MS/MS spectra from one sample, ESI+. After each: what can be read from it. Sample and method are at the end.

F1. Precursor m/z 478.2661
317.0653 (100), 105.0187 (84, C3H5O4+), 85.0289 (78, C4H5O2+), 127.0391 (78, C6H7O3+), 195.1745 (63, C13H23O+), 177.1639 (54, C13H21+), 139.1117 (53, C9H15O+), 109.0287 (42, C6H5O2+), 97.0299 (39), 213.1846 (39, C13H25O2+), 111.1173 (22, C8H15+), 87.0083 (22, C3H3O3+), 145.0513 (21), 231.0531 (21, C12H9NO4+•)
Identity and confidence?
Best ion formula, uncertain: C22H40NO10+. Elutes at 188 s.

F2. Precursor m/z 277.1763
172.0969 (100, C8H14NO3+), 87.0446 (57, C4H7O2+), 173.1003 (10), 158.0815 (7, C7H12NO3+)
Identity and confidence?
Best ion formula, uncertain: C12H25N2O5+. Elutes at 189 s.

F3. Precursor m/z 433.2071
155.0703 (100, C8H11O3+), 433.2060 (32, C20H33O10+ precursor), 173.0813 (21, C8H13O4+), 217.1072 (17, C10H17O5+), 111.0444 (13, C6H7O2+), 156.0739 (10), 89.0611 (9), 83.0504 (9), 85.0299 (9), 163.0410 (8), 389.1877 (7), 127.0769 (7), 303.0544 (7), 87.0456 (7)
Which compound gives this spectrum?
Likely formula C20H32O10 ([M+H]+, ion C20H33O10+). A better scan would help confirm this. Elutes at 190 s.
Ranked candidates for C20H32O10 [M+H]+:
0.21 1,4,7,14,17,20-hexaoxacyclohexacosane-8,13,21,26-tetrone, O=C1CCCCC(=O)OCCOCCOC(=O)CCCCC(=O)OCCOCCO1
0.79 not listed

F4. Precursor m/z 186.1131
101.0602 (100, C5H9O2+ (C4H7NO lost)), 87.0446 (59, C4H7O2+ (C5H9NO lost)), 186.1127 (44, C9H16NO3+ precursor), 88.0221 (39), 84.0450 (17, C4H6NO+), 163.1150 (16), 84.9611 (13), 163.9425 (12), 86.0614 (12), 90.9493 (9), 123.9470 (9), 102.0645 (9), 93.0380 (9), 83.0869 (8)
Best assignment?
Best ion formula, uncertain: C9H16NO3+. Elutes at 190 s.

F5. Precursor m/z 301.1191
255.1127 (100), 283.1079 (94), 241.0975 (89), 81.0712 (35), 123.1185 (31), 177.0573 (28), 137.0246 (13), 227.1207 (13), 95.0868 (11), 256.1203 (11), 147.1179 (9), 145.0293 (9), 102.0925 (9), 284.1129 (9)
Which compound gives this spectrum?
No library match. Ranked ion formulas (unconfirmed): C16H17N2O4+, score 0.89. If right, neutral C16H16N2O4, [M+H]+. If C16H17N2O4+: fragments: 283.1079 C16H15N2O3+, 255.1127 C15H15N2O2+, 241.0975 C14H13N2O2+, 145.0293 C9H5O2+, 137.0246 C7H5O3+. Neutral losses: H2O to 283.1079, C2H4O2 to 241.0975. Elutes at 190 s.

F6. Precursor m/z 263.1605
158.0834 (100, C10H10N2+•), 172.0970 (18, C8H14NO3+ (C3H9NO2 lost)), 87.0447 (17, C4H7O2+), 123.1183 (10), 113.0613 (9), 159.0864 (8), 173.0614 (7), 81.0710 (4, C6H9+)
Which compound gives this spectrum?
Best ion formula, uncertain: C11H23N2O5+. Another ion of the same compound would help confirm this. Elutes at 191 s.

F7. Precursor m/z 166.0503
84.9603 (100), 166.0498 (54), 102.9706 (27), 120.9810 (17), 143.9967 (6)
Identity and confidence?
Probably not a sample metabolite as such: calcium adduct ion, CaC2H12N3O3+. Elutes at 192 s.

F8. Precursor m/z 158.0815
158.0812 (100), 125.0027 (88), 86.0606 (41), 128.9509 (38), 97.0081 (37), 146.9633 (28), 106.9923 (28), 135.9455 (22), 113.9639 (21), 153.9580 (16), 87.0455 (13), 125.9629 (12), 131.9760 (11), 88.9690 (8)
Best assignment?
Ion formula C7H12NO3+; adduct and structure open. Another ion of the same compound would help confirm this. Much of the strong signal is not assigned to this ion. Elutes at 192 s.

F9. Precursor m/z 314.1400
177.0546 (100, C10H9O3+), 145.0285 (25, C9H5O2+), 121.0651 (25, C8H9O+), 314.1387 (24, C18H20NO4+ precursor), 178.0581 (11), 123.1187 (10), 202.1078 (9), 81.0713 (8)
What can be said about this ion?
Best ion formula, uncertain: C18H20NO4+. A better scan would help confirm this. Elutes at 193 s.

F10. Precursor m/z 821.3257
285.1234 (100, C16H17N2O3+), 303.1330 (78, C13H21NO7+•), 204.0655 (50, C11H10NO3+), 243.1136 (38, C14H15N2O2+), 166.0880 (20), 286.1292 (20), 127.0406 (8), 553.8194 (7), 177.0572 (6), 304.1410 (6), 568.3558 (6), 783.9256 (6), 109.0296 (6, C6H5O2+), 325.1200 (5, C18H17N2O4+)
Annotation?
Likely formula C41H48N4O14 ([M+H]+, ion C41H49N4O14+). A better scan would help confirm this. Elutes at 193 s.
Ranked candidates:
0.08 COC(=O)C1C(=O)c2c([nH]c(Cc3[nH]c(C=O)c(C)c3CCOC3OC(CO)C(O)C(O)C3O)c2C)C1c1[nH]c(C=C2NC(=O)C(C3CO3)=C2C)c(C)c1CCC(=O)O as [M+H]+ (in silico)
0.03 Ep-PxB-2, COC(=O)C1C(=O)c2c([nH]c(Cc3[nH]c(C=O)c(C)c3CCOC3OC(CO)C(O)C(O)C3O)c2C)C1c1[nH]c(C=C2NC(=O)C(C(O)CO)=C2C)c(C)c1CCC(=O)O as [M+H-H2O]+
0.89 not listed

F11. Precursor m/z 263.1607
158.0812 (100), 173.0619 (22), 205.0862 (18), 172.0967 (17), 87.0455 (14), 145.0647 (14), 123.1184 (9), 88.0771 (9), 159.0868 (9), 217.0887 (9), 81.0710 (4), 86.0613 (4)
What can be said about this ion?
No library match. Ranked ion formulas (unconfirmed): C11H23N2O5+, score 0.09. Neutral losses: C3H9NO2 to 172.0967. Low-mass fragments fit 158.0812 C7H12NO3+. Elutes at 198 s.

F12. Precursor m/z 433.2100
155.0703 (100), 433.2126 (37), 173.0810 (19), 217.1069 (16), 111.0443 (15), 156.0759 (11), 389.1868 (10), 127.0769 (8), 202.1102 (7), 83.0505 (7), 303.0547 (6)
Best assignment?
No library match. Formula: undetermined. Low-mass fragments fit 155.0703 C8H11O3+, 111.0443 C6H7O2+. Elutes at 198 s.

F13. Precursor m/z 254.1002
172.0969 (100, C8H14NO3+ (C2H3NaO2 lost)), 87.0446 (55, C4H7O2+), 254.0998 (15, C10H17NNaO5+ precursor), 186.1125 (10, C9H16NO3+ (CHNaO2 lost)), 173.1029 (10), 119.0860 (9, C9H11+), 123.1184 (7), 101.0614 (7), 250.9428 (5), 232.9322 (5), 194.0820 (5, C10H12NO3+ (H5NaO2 lost)), 81.0712 (4)
Which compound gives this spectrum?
[M+Na]+ of C10H17NO5; best candidate, uncertain: 2-[acetyl(2-acetyloxyethyl)amino]ethyl acetate, CC(=O)OCCN(CCOC(C)=O)C(C)=O. Elutes at 198 s.
Ranked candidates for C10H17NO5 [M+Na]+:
0.63 2-[acetyl(2-acetyloxyethyl)amino]ethyl acetate, CC(=O)OCCN(CCOC(C)=O)C(C)=O
0.37 not listed

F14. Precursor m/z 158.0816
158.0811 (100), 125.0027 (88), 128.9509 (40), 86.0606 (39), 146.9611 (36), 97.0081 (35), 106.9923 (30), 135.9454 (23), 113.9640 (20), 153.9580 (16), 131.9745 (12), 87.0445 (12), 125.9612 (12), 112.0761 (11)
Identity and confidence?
Best ion formula, uncertain: C7H12NO3+. Another ion of the same compound would help confirm this. Much of the strong signal is not assigned to this ion. Elutes at 199 s.

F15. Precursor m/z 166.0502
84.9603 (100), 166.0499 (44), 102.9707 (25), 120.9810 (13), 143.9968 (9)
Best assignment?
Probably not a sample metabolite as such: calcium adduct ion, CaC2H12N3O3+. Elutes at 200 s.

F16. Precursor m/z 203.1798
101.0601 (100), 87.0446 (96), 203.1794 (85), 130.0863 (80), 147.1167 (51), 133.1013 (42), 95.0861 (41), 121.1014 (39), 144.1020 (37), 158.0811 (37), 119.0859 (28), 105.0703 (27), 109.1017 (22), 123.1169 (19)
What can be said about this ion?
Ion formula C15H23+; adduct and structure open. Elutes at 200 s.

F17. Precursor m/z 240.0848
172.0967 (100, C8H14NO3+ (CHNaO2 lost)), 87.0446 (61, C4H7O2+), 158.0813 (22, C7H12NO3+ (C2H3NaO2 lost)), 173.1029 (10), 240.0886 (7), 196.0630 (6), 81.0711 (6)
What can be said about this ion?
Likely formula C9H15NO5 ([M+Na]+, ion C9H15NNaO5+). Another ion of the same compound would help confirm this. Elutes at 200 s.

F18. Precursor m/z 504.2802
203.1794 (100, C15H23+), 121.1014 (27, C9H13+), 204.1856 (20), 147.1184 (19), 105.0197 (18), 85.0298 (16), 215.1299 (13), 127.0404 (13), 133.1022 (12, C10H13+), 119.0865 (10, C9H11+), 105.0711 (7), 81.0709 (7, C6H9+), 95.0868 (6), 145.0506 (6, C6H9O4+)
What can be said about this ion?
Best ion formula, uncertain: C24H42NO10+. This spectrum alone may not be enough to confirm it. Elutes at 201 s.

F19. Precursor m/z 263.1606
158.0811 (100, C7H12NO3+), 172.0969 (21, C8H14NO3+ (C3H9NO2 lost)), 87.0448 (15, C4H7O2+), 159.0848 (13), 81.0708 (6, C6H9+), 86.0613 (4)
What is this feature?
Best ion formula, uncertain: C11H23N2O5+. Elutes at 203 s.
Ranked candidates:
0.06 NCCOCCOCCNC(=O)CCCC(=O)O as [M+H]+
0.06 2-(butanoylamino)-5-ethoxy-5-oxopentanoic acid, CCCC(=O)NC(CCC(=O)OCC)C(=O)O as [M+NH4]+
0.88 not listed

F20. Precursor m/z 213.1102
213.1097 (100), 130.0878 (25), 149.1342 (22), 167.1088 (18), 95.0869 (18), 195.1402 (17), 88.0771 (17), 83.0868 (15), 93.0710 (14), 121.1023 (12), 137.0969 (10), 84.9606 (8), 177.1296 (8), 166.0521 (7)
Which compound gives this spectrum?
Best ion formula, uncertain: C9H18NaO4+. Another ion of the same compound would help confirm this. Elutes at 204 s.

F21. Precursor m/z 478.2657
281.1745 (100, C16H25O4+), 317.0648 (27), 282.1784 (23), 93.0704 (15, C7H9+), 147.1171 (12, C11H15+), 171.1170 (11, C13H15+), 207.1382 (10, C13H19O2+), 79.0548 (9, C6H7+), 81.0710 (8, C6H9+), 119.0869 (7), 95.0870 (7), 105.0711 (6), 318.0740 (6), 91.0556 (6)
What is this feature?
Likely formula C22H36O10 ([M+NH4]+, ion C22H40NO10+). A better scan would help confirm this. Elutes at 205 s.

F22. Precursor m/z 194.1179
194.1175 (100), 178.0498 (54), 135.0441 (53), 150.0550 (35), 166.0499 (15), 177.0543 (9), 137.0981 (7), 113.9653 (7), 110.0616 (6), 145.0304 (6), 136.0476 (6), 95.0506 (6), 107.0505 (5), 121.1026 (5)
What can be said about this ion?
Ion formula C11H16NO2+; adduct and structure open. A better scan would help confirm this. Elutes at 206 s.

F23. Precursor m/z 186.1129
101.0601 (100, C5H9O2+ (C4H7NO lost)), 87.0446 (50, C4H7O2+ (C5H9NO lost)), 186.1124 (36, C9H16NO3+ precursor), 88.0220 (30), 163.1151 (26), 84.9605 (13), 84.0451 (13, C4H6NO+), 93.0372 (12), 163.9403 (12), 79.0222 (10), 86.0614 (9), 128.9522 (8), 123.1183 (8), 81.0712 (8)
Identity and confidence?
Best ion formula, uncertain: C9H16NO3+. Elutes at 207 s.

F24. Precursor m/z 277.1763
172.0968 (100, C8H14NO3+), 87.0446 (52, C4H7O2+), 173.1027 (10), 158.0834 (5)
What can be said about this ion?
Best ion formula, uncertain: C12H25N2O5+. Elutes at 208 s.

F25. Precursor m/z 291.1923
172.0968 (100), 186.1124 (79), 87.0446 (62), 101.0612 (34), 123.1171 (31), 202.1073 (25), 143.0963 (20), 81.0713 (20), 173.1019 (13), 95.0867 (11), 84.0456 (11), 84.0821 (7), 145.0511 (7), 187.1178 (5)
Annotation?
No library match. Formula: undetermined. Low-mass fragments fit 145.0511 C7H5N4+, 123.1171 C9H15+, 87.0446 C4H7O2+. Elutes at 209 s.

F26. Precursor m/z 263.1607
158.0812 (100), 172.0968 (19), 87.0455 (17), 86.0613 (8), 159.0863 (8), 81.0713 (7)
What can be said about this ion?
Best ion formula, uncertain: C14H24NaO3+. This spectrum alone may not be enough to confirm it. Much of the strong signal is not assigned to this ion. Elutes at 210 s.

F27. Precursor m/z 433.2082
155.0702 (100, C8H11O3+), 433.2070 (38, C20H33O10+ precursor), 331.0814 (29), 173.0810 (19, C8H13O4+), 111.0445 (17, C6H7O2+), 217.1072 (15, C10H17O5+), 156.0740 (10), 389.1889 (8), 83.0506 (6), 127.0770 (6), 129.0557 (5, C6H9O3+)
Annotation?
Likely formula C20H32O10 ([M+H]+, ion C20H33O10+). A better scan would help confirm this. Elutes at 210 s.
Ranked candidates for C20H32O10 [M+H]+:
0.46 1,4,7,14,17,20-hexaoxacyclohexacosane-8,13,21,26-tetrone, O=C1CCCCC(=O)OCCOCCOC(=O)CCCCC(=O)OCCOCCO1
0.54 not listed

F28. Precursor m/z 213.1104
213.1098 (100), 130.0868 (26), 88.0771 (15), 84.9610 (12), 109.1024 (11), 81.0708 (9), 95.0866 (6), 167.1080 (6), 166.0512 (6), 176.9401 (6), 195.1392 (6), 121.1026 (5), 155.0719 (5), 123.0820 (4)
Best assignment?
Best ion formula, uncertain: C9H18NaO4+. Another ion of the same compound would help confirm this. Elutes at 210 s.

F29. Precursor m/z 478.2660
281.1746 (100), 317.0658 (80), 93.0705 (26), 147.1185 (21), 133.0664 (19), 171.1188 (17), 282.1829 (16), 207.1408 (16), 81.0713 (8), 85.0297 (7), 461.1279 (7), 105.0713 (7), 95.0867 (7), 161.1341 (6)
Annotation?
Best ion formula, uncertain: C22H40NO10+. A better scan would help confirm this. Much of the strong signal is not assigned to this ion. Elutes at 211 s.

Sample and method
Organism: Zea mays
MS platform: Q-Exactive
Run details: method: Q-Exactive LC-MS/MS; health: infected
Project: 3D-Maize I
Accession: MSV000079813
